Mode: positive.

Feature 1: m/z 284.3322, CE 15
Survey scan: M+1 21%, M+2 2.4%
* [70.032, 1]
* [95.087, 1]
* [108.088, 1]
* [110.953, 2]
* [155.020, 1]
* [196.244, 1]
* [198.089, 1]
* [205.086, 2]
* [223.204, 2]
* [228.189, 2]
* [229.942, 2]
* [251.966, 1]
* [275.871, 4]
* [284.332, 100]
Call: Unknown. Retention 1253 s.

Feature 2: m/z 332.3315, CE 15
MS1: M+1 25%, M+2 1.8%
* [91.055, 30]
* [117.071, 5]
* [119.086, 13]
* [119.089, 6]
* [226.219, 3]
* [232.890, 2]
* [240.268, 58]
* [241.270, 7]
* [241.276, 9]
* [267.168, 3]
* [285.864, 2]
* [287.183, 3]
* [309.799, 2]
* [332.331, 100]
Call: [M]+ of C23H42N; probably Benzyl-dimethyl-tetradecylammonium, CCCCCCCCCCCCCC[N+](C)(C)Cc1ccccc1 or a near isomer. Class: Benzene and substituted derivatives. Retention 1247 s.
Ranked candidates for C23H42N [M]+: Benzyl-dimethyl-tetradecylammonium, CCCCCCCCCCCCCC[N+](C)(C)Cc1ccccc1, p=0.89; not listed, p=0.11
Peaks: 91.055 = C7H7+; 117.071 = C9H9+; 119.086 = C9H11+; 240.268 = C16H34N+; 332.331 = precursor

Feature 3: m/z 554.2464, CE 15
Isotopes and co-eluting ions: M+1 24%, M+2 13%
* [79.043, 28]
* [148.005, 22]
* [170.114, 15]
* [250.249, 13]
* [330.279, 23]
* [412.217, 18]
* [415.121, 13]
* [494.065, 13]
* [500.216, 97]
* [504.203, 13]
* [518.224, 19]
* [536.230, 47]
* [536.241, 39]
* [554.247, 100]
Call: Neutral losses: 2 H2O to 518.224, 3 H2O to 500.216. Retention 1030 s.

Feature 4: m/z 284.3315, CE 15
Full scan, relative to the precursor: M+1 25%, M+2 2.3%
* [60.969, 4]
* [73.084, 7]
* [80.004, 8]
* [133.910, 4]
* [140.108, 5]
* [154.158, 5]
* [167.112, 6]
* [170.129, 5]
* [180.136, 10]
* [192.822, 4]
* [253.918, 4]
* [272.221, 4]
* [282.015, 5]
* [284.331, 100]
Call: No annotation. Retention 1212 s.

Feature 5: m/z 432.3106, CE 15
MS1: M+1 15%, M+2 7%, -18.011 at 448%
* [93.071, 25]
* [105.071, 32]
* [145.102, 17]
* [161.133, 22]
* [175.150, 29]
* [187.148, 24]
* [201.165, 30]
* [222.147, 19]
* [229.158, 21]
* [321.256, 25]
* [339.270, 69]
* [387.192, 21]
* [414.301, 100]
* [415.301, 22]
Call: [M+H-H2O]+ of C26H43NO5; probably Glycoursodeoxycholic acid, CC(CCC(=O)NCC(=O)O)C1CCC2C3C(O)CC4CC(O)CCC4(C)C3CCC12C or a near isomer. Class: Steroids and steroid derivatives. Retention 1080 s.
Ranked candidates for C26H43NO5 [M+H-H2O]+: Glycoursodeoxycholic acid, CC(CCC(=O)NCC(=O)O)C1CCC2C3C(O)CC4CC(O)CCC4(C)C3CCC12C, p=0.48; glycodeoxycholic acid, CC(CCC(=O)NCC(=O)O)C1CCC2C3CCC4CC(O)CCC4(C)C3CC(O)C12C, p=0.05; Glycohyodeoxycholic acid, CC(CCC(=O)NCC(=O)O)C1CCC2C3CC(O)C4CC(O)CCC4(C)C3CCC12C, p=0.05; not listed, p=0.42
Peaks: 93.071 = C7H9+; 105.071 = C8H9+; 145.102 = C11H13+; 161.133 = C12H17+; 187.148 = C14H19+; 201.165 = C15H21+; 222.147 = C13H20NO2+; 229.158 = C16H21O+; 321.256 = C24H33+; 339.270 = C24H35O+; 414.301 = C26H40NO3+

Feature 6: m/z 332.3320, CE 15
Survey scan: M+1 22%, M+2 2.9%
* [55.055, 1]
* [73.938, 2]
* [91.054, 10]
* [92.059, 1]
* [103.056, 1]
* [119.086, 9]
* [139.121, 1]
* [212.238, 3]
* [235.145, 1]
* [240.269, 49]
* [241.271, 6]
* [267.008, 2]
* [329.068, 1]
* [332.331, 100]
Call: Tentatively Benzyl-dimethyl-tetradecylammonium, CCCCCCCCCCCCCC[N+](C)(C)Cc1ccccc1 or a related isomer (C23H42N, [M]+). Class: Benzene and substituted derivatives. This scan alone may not settle the call. Retention 1238 s.
Ranked candidates: Benzyl-dimethyl-tetradecylammonium, CCCCCCCCCCCCCC[N+](C)(C)Cc1ccccc1 as [M]+, p=0.52; N-benzylhexadecan-1-amine, CCCCCCCCCCCCCCCCNCc1ccccc1 as [M+H]+, p=0.05; Piptamine(antibiotic), CCCCCCCCCCCCCCCN(C)Cc1ccccc1 as [M+H]+, p=0.03; not listed, p=0.40
Peaks: 91.054 = C7H7+; 119.086 = C9H11+; 212.238 = C14H30N+; 240.269 = C16H34N+; 332.331 = precursor

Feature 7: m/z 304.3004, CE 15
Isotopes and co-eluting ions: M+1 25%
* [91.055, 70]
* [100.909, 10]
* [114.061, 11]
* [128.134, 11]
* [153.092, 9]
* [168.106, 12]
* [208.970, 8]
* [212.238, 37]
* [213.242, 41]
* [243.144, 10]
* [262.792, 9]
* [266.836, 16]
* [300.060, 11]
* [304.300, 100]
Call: Tentatively Benzododecinium, CCCCCCCCCCCC[N+](C)(C)Cc1ccccc1 or a related isomer (C21H38N, [M]+). Retention 1170 s.

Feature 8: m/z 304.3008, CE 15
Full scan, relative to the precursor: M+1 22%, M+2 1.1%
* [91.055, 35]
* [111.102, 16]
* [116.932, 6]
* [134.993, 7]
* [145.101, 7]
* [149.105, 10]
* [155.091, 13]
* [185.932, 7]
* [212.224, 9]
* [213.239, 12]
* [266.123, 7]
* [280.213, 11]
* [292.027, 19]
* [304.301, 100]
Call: Composition C21H38N+; not identified further. This scan alone may not settle the call. Retention 1150 s.

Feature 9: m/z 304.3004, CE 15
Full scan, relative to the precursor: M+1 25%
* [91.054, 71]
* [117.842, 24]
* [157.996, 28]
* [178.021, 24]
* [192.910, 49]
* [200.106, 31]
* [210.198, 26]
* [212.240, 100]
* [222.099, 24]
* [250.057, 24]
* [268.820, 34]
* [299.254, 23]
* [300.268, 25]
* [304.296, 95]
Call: Composition C21H38N+; not identified further. This scan alone may not settle the call. Much of the strong signal is not assigned to this ion. Retention 1170 s.

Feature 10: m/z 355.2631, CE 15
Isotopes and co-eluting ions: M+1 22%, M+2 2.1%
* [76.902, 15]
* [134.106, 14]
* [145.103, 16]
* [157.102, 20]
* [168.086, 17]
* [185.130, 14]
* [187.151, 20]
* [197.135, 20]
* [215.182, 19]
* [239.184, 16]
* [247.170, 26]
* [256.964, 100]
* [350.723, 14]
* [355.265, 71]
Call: Tentative composition C24H35O2+. Another ion of the same compound would help confirm this. Much of the strong signal is not assigned to this ion. Retention 1056 s.

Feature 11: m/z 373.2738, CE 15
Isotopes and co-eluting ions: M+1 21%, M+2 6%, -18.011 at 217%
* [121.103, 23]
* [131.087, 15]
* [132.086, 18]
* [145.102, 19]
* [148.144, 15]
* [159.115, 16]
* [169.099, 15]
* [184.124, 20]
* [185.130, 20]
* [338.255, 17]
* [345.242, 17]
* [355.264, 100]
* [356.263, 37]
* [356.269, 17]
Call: Tentative composition C24H37O3+. Retention 1057 s.
Ranked candidates: cholic acid, CC(CCC(=O)O)C1CCC2C3C(O)CC4CC(O)CCC4(C)C3CC(O)C12C as [M+H-2H2O]+, p=0.07; 3-hydroxy-9,10-seco-5,7,10(19)-cholatrien-24-oic acid, C=C1CCC(O)CC1=CC=C1CCCC2(C)C1CCC2C(C)CCC(=O)O as [M+H]+, p=0.03; not listed, p=0.90
Peaks: 121.103 = C9H13+; 131.087 = C10H11+; 145.102 = C11H13+; 159.115 = C12H15+; 169.099 = C13H13+; 185.130 = C14H17+; 345.242 = C22H33O3+; 355.264 = C24H35O2+

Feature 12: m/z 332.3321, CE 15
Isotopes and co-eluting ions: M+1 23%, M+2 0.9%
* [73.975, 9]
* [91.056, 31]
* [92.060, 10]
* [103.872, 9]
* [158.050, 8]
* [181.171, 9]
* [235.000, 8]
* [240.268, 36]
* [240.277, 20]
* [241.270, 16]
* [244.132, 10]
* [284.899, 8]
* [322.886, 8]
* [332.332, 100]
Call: Tentatively Benzyl-dimethyl-tetradecylammonium, CCCCCCCCCCCCCC[N+](C)(C)Cc1ccccc1 or a related isomer (C23H42N, [M]+). Retention 1174 s.

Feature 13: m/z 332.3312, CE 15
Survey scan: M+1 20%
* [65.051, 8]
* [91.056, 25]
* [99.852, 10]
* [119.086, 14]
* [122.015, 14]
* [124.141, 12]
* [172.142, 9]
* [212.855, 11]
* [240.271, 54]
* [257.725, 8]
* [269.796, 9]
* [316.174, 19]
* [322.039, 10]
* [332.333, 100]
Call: Tentative composition C23H42N+. Retention 1267 s.

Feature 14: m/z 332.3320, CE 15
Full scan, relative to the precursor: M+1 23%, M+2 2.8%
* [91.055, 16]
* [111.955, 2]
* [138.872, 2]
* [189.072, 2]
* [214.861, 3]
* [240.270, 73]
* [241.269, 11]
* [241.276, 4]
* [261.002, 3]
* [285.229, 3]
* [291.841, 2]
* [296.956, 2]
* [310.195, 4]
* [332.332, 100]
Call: [M]+ of C23H42N; probably Benzyl-dimethyl-tetradecylammonium, CCCCCCCCCCCCCC[N+](C)(C)Cc1ccccc1 or a near isomer. Class: Benzene and substituted derivatives. This scan alone may not settle the call. Retention 1185 s.
Ranked candidates: Benzyl-dimethyl-tetradecylammonium, CCCCCCCCCCCCCC[N+](C)(C)Cc1ccccc1 as [M]+, p=0.31; Piptamine(antibiotic), CCCCCCCCCCCCCCCN(C)Cc1ccccc1 as [M+H]+, p=0.03; not listed, p=0.66
Peaks: 91.055 = C7H7+; 240.270 = C16H34N+; 332.332 = precursor

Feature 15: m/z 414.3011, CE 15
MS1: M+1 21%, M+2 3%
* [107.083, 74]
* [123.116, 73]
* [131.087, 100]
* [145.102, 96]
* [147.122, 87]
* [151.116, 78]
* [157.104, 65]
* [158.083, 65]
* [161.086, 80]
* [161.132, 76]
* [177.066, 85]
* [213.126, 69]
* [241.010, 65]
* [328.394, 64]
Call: Composition C26H40NO3+; not identified further. Another ion of the same compound would help confirm this. Much of the strong signal is not assigned to this ion. Retention 1079 s.

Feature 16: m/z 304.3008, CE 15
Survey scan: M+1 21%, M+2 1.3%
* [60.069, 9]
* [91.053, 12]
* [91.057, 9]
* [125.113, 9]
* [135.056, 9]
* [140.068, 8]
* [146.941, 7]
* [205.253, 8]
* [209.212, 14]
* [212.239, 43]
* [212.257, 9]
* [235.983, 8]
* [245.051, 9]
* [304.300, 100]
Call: Composition C21H38N+; not identified further. This scan alone may not settle the call. Retention 1160 s.

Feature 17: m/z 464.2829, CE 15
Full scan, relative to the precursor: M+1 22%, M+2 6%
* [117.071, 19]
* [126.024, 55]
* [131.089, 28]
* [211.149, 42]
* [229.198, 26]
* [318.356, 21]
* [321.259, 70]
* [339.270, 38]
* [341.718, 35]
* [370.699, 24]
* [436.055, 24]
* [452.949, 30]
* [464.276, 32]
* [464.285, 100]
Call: Unassigned. Retention 1101 s.

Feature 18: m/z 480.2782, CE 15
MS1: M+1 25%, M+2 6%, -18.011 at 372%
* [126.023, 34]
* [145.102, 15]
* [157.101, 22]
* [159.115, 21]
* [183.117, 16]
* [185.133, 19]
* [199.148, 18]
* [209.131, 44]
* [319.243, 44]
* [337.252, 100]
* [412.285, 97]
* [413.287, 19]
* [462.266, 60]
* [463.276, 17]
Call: Tentative composition C26H42NO5S+. Class: Steroids and steroid derivatives. Possibly formed in the source. Retention 1028 s.
Peaks: 126.023 = C2H8NO3S+; 145.102 = C11H13+; 157.101 = C12H13+; 159.115 = C12H15+; 183.117 = C14H15+; 199.148 = C15H19+; 209.131 = C16H17+; 462.266 = C26H40NO4S+

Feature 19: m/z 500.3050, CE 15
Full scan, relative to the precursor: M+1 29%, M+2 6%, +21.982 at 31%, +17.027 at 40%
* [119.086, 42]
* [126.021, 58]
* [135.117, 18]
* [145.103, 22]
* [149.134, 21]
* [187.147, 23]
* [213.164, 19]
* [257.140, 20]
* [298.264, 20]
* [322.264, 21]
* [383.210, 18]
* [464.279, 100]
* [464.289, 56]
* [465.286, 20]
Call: Tentative composition C26H46NO6S+. Class: Steroids and steroid derivatives. Retention 1084 s.
Ranked candidates for C26H45NO6S [M+H]+: Taurodeoxycholic acid, CC(CCC(=O)NCCS(=O)(=O)O)C1CCC2C3CCC4CC(O)CCC4(C)C3CC(O)C12C, p=0.10; CC(CCC(=O)NCCS(=O)(=O)O)C1CCC2C1C(C)CC1C2C(O)CC2CC(O)CCC21C, p=0.05; Taurochenodeoxycholic acid, CC(CCC(=O)NCCS(=O)(=O)O)C1CCC2C3C(O)CC4CC(O)CCC4(C)C3CCC12C, p=0.05; not listed, p=0.80
Peaks: 119.086 = C9H11+; 126.021 = C2H8NO3S+; 135.117 = C10H15+; 145.103 = C8H17S+; 149.134 = C11H17+; 187.147 = C14H19+; 464.279 = C26H42NO4S+

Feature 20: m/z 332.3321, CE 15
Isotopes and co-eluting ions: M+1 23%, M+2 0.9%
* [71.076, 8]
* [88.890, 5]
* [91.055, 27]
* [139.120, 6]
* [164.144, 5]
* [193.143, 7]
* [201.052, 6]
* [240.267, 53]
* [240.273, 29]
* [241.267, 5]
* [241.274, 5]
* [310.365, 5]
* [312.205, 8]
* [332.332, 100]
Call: [M]+ of C23H42N; probably Benzyl-dimethyl-tetradecylammonium, CCCCCCCCCCCCCC[N+](C)(C)Cc1ccccc1 or a near isomer. Class: Benzene and substituted derivatives. Retention 1175 s.
Ranked candidates: Benzyl-dimethyl-tetradecylammonium, CCCCCCCCCCCCCC[N+](C)(C)Cc1ccccc1 as [M]+, p=0.42; Piptamine(antibiotic), CCCCCCCCCCCCCCCN(C)Cc1ccccc1 as [M+H]+, p=0.04; not listed, p=0.54
Peaks: 91.055 = C7H7+; 164.144 = C11H18N+; 240.267 = C16H34N+; 332.332 = precursor

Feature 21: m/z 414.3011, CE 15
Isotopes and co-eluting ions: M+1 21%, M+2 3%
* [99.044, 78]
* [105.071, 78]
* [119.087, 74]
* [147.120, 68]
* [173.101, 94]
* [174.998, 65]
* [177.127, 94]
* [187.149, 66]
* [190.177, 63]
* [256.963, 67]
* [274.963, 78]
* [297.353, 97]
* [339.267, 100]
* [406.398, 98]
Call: Composition C26H40NO3+; not identified further. Another ion of the same compound would help confirm this. Much of the strong signal is not assigned to this ion. Retention 1079 s.

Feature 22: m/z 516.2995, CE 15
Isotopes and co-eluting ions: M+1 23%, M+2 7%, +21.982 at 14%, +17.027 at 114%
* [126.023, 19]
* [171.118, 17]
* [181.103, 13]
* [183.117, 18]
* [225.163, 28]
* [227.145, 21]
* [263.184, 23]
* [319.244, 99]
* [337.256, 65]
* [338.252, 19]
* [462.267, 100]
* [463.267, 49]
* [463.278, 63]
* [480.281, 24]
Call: Tentatively Taurocholic acid, CC(CCC(=O)NCCS(=O)(=O)O)C1CCC2C3C(O)CC4CC(O)CCC4(C)C3CC(O)C12C or a related isomer (C26H45NO7S, [M+H]+). Class: Steroids and steroid derivatives. Retention 1027 s.
Peaks: 126.023 = C2H8NO3S+; 181.103 = C11H17S+; 183.117 = C14H15+; 225.163 = C17H21+; 227.145 = C13H23OS+; 462.267 = C26H40NO4S+; 463.267 = C23H43O7S+; 480.281 = C26H42NO5S+

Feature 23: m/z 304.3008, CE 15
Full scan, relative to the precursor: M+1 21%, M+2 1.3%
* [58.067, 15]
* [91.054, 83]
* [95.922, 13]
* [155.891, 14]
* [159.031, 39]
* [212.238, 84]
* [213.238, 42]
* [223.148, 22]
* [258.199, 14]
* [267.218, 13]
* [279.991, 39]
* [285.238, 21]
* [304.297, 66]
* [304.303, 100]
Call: Tentatively Benzododecinium, CCCCCCCCCCCC[N+](C)(C)Cc1ccccc1 or a related isomer (C21H38N, [M]+). Retention 1160 s.

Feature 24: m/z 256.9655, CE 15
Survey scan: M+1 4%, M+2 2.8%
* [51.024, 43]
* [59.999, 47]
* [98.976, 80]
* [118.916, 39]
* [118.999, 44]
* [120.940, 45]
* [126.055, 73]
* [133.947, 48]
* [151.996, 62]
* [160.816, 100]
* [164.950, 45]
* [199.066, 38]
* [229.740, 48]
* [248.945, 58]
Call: Unassigned. Retention 1107 s.

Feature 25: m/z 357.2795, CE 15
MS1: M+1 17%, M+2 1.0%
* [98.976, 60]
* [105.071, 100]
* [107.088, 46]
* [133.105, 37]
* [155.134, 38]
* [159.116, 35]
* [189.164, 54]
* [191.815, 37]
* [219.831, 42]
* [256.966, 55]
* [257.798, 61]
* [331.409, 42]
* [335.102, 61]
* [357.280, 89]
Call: No confident match or formula. Retention 1149 s.

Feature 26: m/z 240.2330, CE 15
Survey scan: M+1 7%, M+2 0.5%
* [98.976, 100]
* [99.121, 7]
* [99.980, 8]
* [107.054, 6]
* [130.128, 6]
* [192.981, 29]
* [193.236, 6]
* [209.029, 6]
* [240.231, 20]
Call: Composition C15H30NO+; not identified further. Possibly formed in the source. Much of the strong signal is not assigned to this ion. Retention 1098 s.

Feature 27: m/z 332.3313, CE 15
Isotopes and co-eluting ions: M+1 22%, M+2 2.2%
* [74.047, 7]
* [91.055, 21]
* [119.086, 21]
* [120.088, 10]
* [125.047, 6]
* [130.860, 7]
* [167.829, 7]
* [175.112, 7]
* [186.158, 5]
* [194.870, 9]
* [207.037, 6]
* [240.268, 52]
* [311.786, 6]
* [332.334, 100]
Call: Formula candidates: C23H42N+ (score 0.23, explains 32%). Retention 1257 s.

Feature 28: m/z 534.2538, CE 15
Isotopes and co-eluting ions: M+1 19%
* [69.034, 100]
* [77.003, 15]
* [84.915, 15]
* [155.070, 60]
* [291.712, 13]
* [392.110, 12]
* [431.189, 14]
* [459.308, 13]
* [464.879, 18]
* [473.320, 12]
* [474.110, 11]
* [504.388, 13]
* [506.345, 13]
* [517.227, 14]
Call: Neutral losses: NH3 to 517.227. Retention 1228 s.

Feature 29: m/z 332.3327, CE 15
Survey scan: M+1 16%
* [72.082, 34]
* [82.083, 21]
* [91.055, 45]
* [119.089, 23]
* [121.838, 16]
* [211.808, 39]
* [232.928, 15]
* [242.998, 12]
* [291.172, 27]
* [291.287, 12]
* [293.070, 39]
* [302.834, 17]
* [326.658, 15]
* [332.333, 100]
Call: Tentative composition C23H42N+. This scan alone may not settle the call. Much of the strong signal is not assigned to this ion. Retention 1164 s.

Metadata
Acquired on: Waters SYNAPT G2-S
